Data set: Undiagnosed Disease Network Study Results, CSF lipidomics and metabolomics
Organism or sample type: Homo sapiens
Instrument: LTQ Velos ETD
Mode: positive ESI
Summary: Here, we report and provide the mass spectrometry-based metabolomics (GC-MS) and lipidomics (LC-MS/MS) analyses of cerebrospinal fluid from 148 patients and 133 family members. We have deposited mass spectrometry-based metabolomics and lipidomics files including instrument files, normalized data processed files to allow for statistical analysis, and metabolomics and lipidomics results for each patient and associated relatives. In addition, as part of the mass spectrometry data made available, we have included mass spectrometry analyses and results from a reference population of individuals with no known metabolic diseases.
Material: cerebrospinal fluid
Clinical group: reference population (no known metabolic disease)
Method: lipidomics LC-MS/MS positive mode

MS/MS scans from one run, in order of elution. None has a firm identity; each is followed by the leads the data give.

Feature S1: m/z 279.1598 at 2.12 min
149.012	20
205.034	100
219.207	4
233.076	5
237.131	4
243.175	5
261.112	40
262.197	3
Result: The ion is C16H23O4+. A better scan would help confirm this. Some main peaks are unassigned, so the spectrum may be mixed.

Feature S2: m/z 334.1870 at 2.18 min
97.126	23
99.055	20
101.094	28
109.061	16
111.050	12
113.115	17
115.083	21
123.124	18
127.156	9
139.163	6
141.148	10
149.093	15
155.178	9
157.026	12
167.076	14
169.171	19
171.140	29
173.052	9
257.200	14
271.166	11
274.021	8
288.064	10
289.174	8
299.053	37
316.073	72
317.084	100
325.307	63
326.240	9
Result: Fragments with one fitting formula: 169.171 C10H21N2+, 149.093 C5H13N2O3+, 99.055 C4H7N2O+.

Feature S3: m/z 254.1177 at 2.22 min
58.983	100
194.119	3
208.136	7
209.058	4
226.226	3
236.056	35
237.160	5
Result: Tentative composition C16H16NO2+. A better scan would help confirm this. Some main peaks are unassigned, so the spectrum may be mixed.

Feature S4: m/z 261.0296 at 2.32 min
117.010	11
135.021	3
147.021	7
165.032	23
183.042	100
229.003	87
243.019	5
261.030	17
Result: Reads as metal adduct ion. Estimated probability 0.72.

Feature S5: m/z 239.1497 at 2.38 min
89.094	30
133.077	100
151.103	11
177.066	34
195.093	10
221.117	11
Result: Tentative composition C10H23O6+. A better scan would help confirm this. Some main peaks are unassigned, so the spectrum may be mixed.

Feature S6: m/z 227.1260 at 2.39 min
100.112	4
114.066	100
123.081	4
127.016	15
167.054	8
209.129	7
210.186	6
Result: Possibly a dimer of the ion at 114.066. Fragments with one fitting formula: 114.066 C4H8N3O+. Formula candidates: C8H15N6O2+ (39% of fragment height).

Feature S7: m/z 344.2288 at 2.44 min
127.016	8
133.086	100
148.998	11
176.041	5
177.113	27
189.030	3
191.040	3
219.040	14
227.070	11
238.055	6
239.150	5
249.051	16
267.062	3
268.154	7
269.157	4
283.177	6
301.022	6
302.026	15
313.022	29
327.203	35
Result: [M+NH4]+ of C14H30O8, probably heptaethylene glycol, OCCOCCOCCOCCOCCOCCOCCO. A better scan would help confirm this. Estimated probability 0.85.
Chance of each structure for C14H30O8 [M+NH4]+: heptaethylene glycol, OCCOCCOCCOCCOCCOCCOCCO (0.85) | none of these (0.15)
Assigned peaks: m/z 133.086 C6H13O3+ (piece *CCOCCOCCO) | m/z 177.113 C8H17O4+ (piece *CCOCCOCCOCCO) | m/z 239.150 C10H23O6+ (piece *OCCOCCOCCOCCOCCO) | m/z 283.177 C12H27O7+ (piece *OCCOCCOCCOCCOCCOCCO) | m/z 327.203 C14H31O8+ (loss of NH3)

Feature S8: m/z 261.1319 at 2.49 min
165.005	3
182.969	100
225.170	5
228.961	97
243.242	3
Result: Tentative composition C10H22NaO6+. This ion alone may not settle the call. Some main peaks are unassigned, so the spectrum may be mixed.

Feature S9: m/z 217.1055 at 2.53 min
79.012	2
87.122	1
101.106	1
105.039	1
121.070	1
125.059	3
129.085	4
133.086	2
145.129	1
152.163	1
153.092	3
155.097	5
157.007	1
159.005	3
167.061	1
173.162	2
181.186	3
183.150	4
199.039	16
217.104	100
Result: Fragments with one fitting formula: 133.086 C6H13O3+.

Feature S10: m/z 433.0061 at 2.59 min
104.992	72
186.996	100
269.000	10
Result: Probably not a sample metabolite as such: salt cluster ion, C10H15O10Na6+. Estimated probability 0.87.

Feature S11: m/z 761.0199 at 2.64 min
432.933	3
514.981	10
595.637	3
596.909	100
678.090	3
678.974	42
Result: Probably not a sample metabolite as such: salt cluster ion, C18H27O18Na10+. A better scan would help confirm this. Estimated probability 0.84.

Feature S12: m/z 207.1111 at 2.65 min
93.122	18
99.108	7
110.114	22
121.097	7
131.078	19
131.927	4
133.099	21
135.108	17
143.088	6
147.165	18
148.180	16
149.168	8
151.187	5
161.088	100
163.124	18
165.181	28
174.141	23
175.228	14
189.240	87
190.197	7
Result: No annotation.

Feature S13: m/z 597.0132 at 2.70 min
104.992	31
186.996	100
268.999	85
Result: Probably not a sample metabolite as such: salt cluster ion, C14H21O14Na8+. Estimated probability 0.94.

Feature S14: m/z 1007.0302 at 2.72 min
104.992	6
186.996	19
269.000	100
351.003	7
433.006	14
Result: Probably not a sample metabolite as such: salt cluster ion, C24H36O24Na13+. Estimated probability 0.54.

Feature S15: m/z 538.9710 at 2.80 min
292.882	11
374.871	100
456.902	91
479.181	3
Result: Reads as inorganic or metal-containing ion. A better scan would help confirm this. Estimated probability 0.78.
